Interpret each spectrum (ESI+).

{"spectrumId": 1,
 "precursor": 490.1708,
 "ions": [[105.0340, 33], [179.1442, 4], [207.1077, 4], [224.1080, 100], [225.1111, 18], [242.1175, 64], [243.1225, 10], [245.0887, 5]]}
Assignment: Ion formula probably C24H28NO10+. Observed at 3.0 min.

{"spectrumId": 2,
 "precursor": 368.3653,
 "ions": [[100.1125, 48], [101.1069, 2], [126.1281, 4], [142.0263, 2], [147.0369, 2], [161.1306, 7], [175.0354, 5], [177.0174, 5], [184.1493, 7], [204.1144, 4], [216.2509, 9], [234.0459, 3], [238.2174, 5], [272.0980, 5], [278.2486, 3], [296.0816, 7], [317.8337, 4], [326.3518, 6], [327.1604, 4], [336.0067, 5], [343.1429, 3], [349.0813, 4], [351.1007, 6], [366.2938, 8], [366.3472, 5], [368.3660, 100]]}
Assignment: Small ions: 126.1281 C8H16N+, 100.1125 C6H14N+. Observed at 3.0 min.

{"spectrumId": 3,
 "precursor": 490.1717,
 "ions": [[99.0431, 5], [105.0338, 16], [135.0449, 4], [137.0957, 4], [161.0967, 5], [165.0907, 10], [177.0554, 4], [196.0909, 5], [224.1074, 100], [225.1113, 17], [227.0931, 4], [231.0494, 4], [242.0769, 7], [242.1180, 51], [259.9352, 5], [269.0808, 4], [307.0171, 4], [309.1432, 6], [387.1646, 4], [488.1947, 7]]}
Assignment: C24H28NO10+; most likely C24H27NO10 as [M+H]+. No structure assigned. A better scan would help confirm this. Observed at 3.0 min.
Possible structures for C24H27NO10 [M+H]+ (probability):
- O=C(O)CC(=O)OCC1OC(OC(CNC(=O)c2ccccc2)c2ccccc2)C(O)C(O)C1O (in silico) (14%)
- not listed (86%)

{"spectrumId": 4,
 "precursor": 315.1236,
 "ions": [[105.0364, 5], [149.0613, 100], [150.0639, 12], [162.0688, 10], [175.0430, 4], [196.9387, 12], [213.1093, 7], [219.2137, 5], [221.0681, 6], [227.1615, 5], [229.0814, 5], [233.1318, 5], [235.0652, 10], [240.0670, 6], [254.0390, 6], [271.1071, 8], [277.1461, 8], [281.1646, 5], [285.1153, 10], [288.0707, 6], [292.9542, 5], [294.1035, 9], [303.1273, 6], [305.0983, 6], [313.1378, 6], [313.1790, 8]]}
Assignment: Ion formula probably C18H19O5+. Some main peaks are unassigned, so the spectrum may be mixed. Observed at 3.0 min.

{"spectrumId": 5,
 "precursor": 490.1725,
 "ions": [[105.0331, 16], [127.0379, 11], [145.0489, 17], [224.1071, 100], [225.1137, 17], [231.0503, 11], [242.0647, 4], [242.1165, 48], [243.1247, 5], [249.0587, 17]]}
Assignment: Fragment formulas: 242.1165 C15H16NO2+, 224.1071 C15H14NO+. C24H28NO10+; most likely C24H27NO10 as [M+H]+. No structure assigned. Observed at 3.0 min.
Possible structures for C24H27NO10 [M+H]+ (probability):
- O=C(O)CC(=O)OCC1OC(OC(CNC(=O)c2ccccc2)c2ccccc2)C(O)C(O)C1O (in silico) (19%)
- not listed (81%)

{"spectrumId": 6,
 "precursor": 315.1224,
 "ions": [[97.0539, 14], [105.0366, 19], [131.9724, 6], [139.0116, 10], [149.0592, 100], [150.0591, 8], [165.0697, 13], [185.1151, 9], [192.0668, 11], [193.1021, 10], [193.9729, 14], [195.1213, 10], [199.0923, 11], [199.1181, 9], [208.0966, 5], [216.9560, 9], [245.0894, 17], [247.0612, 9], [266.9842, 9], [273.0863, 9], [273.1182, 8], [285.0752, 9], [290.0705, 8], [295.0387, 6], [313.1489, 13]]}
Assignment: Tentatively Diethylene glycol dibenzoate, O=C(OCCOCCOC(=O)c1ccccc1)c1ccccc1 (C18H18O5, [M+H]+). Observed at 3.0 min.
Possible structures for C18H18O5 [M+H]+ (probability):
- Diethylene glycol dibenzoate, O=C(OCCOCCOC(=O)c1ccccc1)c1ccccc1 (52%)
- not listed (48%)

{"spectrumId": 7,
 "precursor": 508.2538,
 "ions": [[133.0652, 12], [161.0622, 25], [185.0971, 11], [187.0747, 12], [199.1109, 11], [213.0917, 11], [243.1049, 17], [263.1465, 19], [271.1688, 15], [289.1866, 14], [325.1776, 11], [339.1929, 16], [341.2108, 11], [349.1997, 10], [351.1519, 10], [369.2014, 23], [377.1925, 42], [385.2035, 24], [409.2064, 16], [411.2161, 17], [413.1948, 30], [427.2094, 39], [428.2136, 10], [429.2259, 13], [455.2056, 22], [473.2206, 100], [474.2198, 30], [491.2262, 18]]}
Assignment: Mass differences fit NH3 to 491.2262. Main product ions: 473.2206 C26H33O8+, 427.2094 C25H31O6+. Ion formula probably C26H38NO9+. Observed at 3.0 min.

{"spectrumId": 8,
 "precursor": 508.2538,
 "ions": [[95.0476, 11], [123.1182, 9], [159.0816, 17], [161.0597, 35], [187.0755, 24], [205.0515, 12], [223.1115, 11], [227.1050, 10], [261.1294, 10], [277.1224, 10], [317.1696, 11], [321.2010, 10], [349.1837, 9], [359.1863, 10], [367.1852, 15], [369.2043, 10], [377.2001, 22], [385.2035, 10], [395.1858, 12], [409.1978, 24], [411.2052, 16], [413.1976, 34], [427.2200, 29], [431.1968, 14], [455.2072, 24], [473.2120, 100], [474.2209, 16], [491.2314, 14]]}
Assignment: Ion formula probably C26H38NO9+. Observed at 3.0 min.

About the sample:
Organism or sample type: Citrus sinensis
Acquired on: maXis 4G
Preparation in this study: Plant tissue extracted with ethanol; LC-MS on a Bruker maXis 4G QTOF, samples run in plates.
Health: Sick
Genotype: rootstock: Swingle
Material: Roots
Hlb disease rating: 3.5
Strain: Hamlin
Dataset: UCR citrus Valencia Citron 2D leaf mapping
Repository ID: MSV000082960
